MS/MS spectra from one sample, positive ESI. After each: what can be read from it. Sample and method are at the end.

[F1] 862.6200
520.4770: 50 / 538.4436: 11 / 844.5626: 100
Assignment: Ion formula C46H88NO13+; adduct and structure open. A better scan would help confirm this. Some main peaks are unassigned, so the spectrum may be mixed. It comes off at 18.0 min.

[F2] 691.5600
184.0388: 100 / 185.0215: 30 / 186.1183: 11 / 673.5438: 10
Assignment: Reads as inorganic or metal-containing ion. A better scan would help confirm this. Confidence 0.78. It comes off at 16.8 min.

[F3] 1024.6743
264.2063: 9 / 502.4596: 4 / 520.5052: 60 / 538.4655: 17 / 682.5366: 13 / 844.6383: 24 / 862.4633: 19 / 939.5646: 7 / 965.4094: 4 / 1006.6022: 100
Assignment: Tentative composition C52H98NO18+. Some main peaks are unassigned, so the spectrum may be mixed. It comes off at 17.4 min.

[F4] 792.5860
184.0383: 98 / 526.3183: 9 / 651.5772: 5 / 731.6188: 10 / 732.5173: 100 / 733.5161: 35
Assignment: Tentative composition C46H83NO7P+. Class: Glycerophospholipids. A better scan would help confirm this. Confidence 0.88. It comes off at 19.6 min.
Peak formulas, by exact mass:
184.0383 C11H6NO2+
733.5161 C43H74O7P+

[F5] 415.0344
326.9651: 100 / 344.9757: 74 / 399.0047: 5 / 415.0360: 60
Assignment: Reads as inorganic or metal-containing ion. Confidence 0.80. It comes off at 18.4 min.

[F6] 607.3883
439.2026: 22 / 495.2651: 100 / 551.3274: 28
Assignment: C38H56O4P+; most likely C38H55O4P as [M+H]+. No structure assigned. Confidence 0.88. It comes off at 20.8 min.
Peak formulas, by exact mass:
439.2026 C26H32O4P+
495.2651 C30H40O4P+
551.3274 C34H48O4P+
Chance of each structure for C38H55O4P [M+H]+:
0.16 CC(C)(C)c1ccc(OP(=O)(Oc2ccc(C(C)(C)C)cc2C(C)(C)C)Oc2ccc(C(C)(C)C)cc2C(C)(C)C)cc1 (in silico)
0.04 (2-tert-butylphenyl) bis(2,4-ditert-butylphenyl) phosphate, CC(C)(C)c1ccc(OP(=O)(Oc2ccccc2C(C)(C)C)Oc2ccc(C(C)(C)C)cc2C(C)(C)C)c(C(C)(C)C)c1
0.80 not listed

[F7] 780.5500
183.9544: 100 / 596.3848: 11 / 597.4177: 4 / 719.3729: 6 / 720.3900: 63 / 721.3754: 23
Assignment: Tentative composition C44H79NO8P+. Class: Glycerophospholipids. A better scan would help confirm this. Confidence 0.84. It comes off at 16.8 min.
Peak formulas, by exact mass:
596.3848 C33H57O7P+•

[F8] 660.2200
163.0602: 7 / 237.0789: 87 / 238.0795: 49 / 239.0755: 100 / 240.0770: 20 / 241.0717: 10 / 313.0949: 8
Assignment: Unassigned. It comes off at 16.3 min.

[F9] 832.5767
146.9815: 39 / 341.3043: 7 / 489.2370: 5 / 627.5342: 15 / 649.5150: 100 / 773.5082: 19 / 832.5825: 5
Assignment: Tentatively the lipid PC 38:4 (C46H84NO8P, [M+Na]+). Confidence 0.50. It comes off at 20.3 min.
Peak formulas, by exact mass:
146.9815 C2H5NaO4P+
341.3043 C21H41O3+
489.2370 C25H39NaO6P+
627.5342 C41H71O4+
773.5082 C43H75NaO8P+
832.5825 precursor

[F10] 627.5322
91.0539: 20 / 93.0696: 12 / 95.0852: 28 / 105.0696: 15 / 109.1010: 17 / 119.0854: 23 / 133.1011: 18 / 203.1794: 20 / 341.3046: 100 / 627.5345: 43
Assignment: Tentative composition C41H71O4+. It comes off at 16.8 min.
Peak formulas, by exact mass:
91.0539 C7H7+
93.0696 C7H9+
95.0852 C7H11+
105.0696 C8H9+
109.1010 C8H13+
119.0854 C9H11+
133.1011 C10H13+
203.1794 C15H23+
341.3046 C21H41O3+
627.5345 precursor

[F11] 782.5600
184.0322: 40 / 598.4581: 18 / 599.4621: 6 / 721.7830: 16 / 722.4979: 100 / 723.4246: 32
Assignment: Tentative composition C42H82NNaO8P+. A better scan would help confirm this. Some main peaks are unassigned, so the spectrum may be mixed. It comes off at 18.8 min.

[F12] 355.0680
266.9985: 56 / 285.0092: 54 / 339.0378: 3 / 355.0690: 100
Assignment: Reads as siloxane background ion. Confidence 0.95. It comes off at 20.1 min.

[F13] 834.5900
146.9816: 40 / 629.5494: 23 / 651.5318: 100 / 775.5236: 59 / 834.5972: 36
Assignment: Tentative composition C46H86NNaO8P+. Class: Glycerophospholipids. Confidence 0.59. It comes off at 21.0 min.
Peak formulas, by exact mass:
146.9816 C2H5NaO4P+
775.5236 C43H77NaO8P+
834.5972 precursor

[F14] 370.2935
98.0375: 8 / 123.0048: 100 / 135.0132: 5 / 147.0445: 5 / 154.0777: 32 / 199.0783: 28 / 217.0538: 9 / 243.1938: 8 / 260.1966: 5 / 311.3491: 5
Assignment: Tentative composition C21H40NO4+. It comes off at 17.4 min.

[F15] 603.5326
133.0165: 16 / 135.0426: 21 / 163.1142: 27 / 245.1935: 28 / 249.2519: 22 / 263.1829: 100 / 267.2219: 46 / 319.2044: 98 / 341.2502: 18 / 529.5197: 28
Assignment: Tentative composition C39H71O4+. A better scan would help confirm this. It comes off at 17.2 min.

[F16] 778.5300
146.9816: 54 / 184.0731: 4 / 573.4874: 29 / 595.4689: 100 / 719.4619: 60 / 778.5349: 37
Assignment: Tentative composition C42H78NNaO8P+. Confidence 0.51. It comes off at 16.8 min.
Peak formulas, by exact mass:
146.9816 C2H5NaO4P+
573.4874 C37H65O4+
719.4619 C39H69NaO8P+
778.5349 precursor

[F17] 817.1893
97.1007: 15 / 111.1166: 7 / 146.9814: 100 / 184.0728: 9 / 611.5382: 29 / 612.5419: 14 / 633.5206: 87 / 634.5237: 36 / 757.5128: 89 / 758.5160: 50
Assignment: Low-mass fragments fit 111.1166 C8H15+, 97.1007 C7H13+. It comes off at 19.7 min.

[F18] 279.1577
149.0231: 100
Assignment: C16H23O4+; most likely C16H22O4 as [M+H]+. No structure assigned. Confidence 0.79. It comes off at 17.7 min.
Peak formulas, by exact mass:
149.0231 C8H5O3+
Chance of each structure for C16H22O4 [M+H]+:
0.24 Diisobutyl phthalate, CC(C)COC(=O)c1ccccc1C(=O)OCC(C)C
0.06 Dibutyl phthalate, CCCCOC(=O)c1ccccc1C(=O)OCCCC
0.05 Octyl hydrogen phthalate, CCCCCCCCOC(=O)c1ccccc1C(=O)O
0.65 not listed

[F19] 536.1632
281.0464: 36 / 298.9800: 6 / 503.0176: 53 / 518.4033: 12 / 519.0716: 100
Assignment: Reads as siloxane background ion. A better scan would help confirm this. Confidence 0.93. It comes off at 18.2 min.

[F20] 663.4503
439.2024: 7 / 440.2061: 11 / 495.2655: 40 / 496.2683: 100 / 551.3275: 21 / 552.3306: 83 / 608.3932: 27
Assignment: Likely Tris(2,4-di-tert-butylphenyl)phosphate, CC(C)(C)c1ccc(OP(=O)(Oc2ccc(C(C)(C)C)cc2C(C)(C)C)Oc2ccc(C(C)(C)C)cc2C(C)(C)C)c(C(C)(C)C)c1 (C42H63O4P, [M+H]+). Some main peaks are unassigned, so the spectrum may be mixed. It comes off at 20.7 min.

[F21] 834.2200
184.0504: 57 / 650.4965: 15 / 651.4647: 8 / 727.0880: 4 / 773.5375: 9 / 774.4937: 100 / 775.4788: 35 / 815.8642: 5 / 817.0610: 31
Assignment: Reads as siloxane background ion. A better scan would help confirm this. Confidence 0.93. It comes off at 19.6 min.

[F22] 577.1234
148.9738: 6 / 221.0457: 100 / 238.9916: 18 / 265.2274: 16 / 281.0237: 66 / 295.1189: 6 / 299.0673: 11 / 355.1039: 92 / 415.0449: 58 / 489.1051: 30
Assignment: Reads as siloxane background ion. A better scan would help confirm this. Confidence 0.93. It comes off at 20.1 min.

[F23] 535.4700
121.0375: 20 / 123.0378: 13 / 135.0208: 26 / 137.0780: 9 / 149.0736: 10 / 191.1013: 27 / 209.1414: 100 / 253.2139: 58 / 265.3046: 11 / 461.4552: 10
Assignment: Ion formula C34H63O4+; adduct and structure open. A better scan would help confirm this. It comes off at 17.7 min.

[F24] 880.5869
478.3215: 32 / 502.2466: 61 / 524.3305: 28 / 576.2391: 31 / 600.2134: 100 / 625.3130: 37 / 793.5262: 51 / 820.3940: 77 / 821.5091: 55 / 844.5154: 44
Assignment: Tentative composition C45H87NO13P+. A better scan would help confirm this. It comes off at 17.1 min.

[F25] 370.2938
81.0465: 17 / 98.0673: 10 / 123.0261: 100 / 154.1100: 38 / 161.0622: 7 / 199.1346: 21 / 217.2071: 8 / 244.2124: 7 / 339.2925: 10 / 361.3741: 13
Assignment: Tentative composition C21H40NO4+. A better scan would help confirm this. Some main peaks are unassigned, so the spectrum may be mixed. It comes off at 16.6 min.

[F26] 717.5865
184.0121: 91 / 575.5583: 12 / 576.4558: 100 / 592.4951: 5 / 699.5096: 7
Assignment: Tentative composition C40H82N2O6P+. It comes off at 19.1 min.

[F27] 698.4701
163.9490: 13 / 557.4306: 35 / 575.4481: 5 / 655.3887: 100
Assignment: Ion formula C36H70NNaO8P+; adduct and structure open. A better scan would help confirm this. Some main peaks are unassigned, so the spectrum may be mixed. It comes off at 17.7 min.

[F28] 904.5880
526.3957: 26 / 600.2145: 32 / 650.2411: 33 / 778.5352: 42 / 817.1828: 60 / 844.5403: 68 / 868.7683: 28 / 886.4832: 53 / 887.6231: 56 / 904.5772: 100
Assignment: Tentative composition C47H87NO13P+. It comes off at 16.7 min.

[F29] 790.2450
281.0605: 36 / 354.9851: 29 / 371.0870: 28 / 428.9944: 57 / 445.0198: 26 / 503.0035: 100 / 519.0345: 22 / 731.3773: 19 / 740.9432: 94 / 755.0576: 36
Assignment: Reads as siloxane background ion. A better scan would help confirm this. Confidence 0.93. It comes off at 16.9 min.

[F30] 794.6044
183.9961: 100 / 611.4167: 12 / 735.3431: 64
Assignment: Tentative composition C46H85NO7P+. A better scan would help confirm this. It comes off at 19.7 min.

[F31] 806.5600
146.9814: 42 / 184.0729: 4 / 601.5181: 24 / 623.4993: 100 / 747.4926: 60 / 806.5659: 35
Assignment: Probably PC 36:3, C44H82NO8P, as [M+Na]+. Confidence 0.83. It comes off at 19.2 min.
Peak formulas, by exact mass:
146.9814 C2H5NaO4P+
747.4926 C41H73NaO8P+
806.5659 precursor

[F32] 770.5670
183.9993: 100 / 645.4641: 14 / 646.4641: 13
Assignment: Tentative composition C43H81NO8P+. A better scan would help confirm this. Confidence 0.71. It comes off at 17.8 min.
Peak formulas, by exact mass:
183.9993 C3H7NO6P+

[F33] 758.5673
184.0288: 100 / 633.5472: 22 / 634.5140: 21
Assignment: Tentative composition C42H81NO8P+. A better scan would help confirm this. Confidence 0.81. It comes off at 19.7 min.
Peak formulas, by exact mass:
184.0288 C8H9O3P+•
634.5140 C35H73NO6P+

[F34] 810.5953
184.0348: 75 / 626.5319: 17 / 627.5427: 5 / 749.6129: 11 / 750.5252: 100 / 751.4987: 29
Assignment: Tentative composition C46H85NO8P+. A better scan would help confirm this. It comes off at 20.5 min.

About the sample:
Sample origin: Homo sapiens
MS platform: LTQ Velos ETD
Run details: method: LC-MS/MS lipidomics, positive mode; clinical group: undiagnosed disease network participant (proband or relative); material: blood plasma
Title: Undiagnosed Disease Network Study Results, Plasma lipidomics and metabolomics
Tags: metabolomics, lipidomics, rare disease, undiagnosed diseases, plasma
